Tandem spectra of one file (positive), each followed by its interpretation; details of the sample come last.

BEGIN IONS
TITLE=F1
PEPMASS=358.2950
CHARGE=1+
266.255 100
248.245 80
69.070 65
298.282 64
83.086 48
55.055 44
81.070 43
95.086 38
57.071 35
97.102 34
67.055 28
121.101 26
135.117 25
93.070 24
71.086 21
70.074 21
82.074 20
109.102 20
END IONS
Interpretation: The ion is C20H40NO4+. A better scan would help confirm this. It comes off at 544 s.
Peak assignments: 55.055 = C4H7+; 57.071 = C4H9+; 67.055 = C5H7+; 69.070 = C5H9+; 71.086 = C5H11+; 81.070 = C6H9+; 83.086 = C6H11+; 93.070 = C7H9+; 95.086 = C7H11+; 97.102 = C7H13+; 109.102 = C8H13+; 121.101 = C9H13+; 135.117 = C10H15+

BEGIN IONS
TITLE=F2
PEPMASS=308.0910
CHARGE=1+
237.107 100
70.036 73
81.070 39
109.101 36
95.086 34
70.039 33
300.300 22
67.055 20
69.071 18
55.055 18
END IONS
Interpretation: Ion formula probably C18H14NO4+. A better scan would help confirm this. It comes off at 544 s.

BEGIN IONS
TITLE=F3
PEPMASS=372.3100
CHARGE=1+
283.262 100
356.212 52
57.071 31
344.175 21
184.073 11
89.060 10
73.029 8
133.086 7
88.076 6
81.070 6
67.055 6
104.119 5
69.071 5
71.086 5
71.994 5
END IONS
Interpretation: Ion formula probably C21H42NO4+. A better scan would help confirm this. It comes off at 545 s.
Peak assignments: 57.071 = C4H9+; 67.055 = C5H7+; 69.071 = C5H9+; 71.086 = C5H11+; 73.029 = C3H5O2+; 81.070 = C6H9+; 88.076 = C4H10NO+; 283.262 = C18H35O2+

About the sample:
Species: Papio
Instrument: Q Exactive
Preparation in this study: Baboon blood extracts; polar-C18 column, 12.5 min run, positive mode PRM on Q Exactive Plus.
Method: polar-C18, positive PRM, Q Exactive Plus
Material: blood
Dataset: Massive UTEP BB Pos PRM 04192019
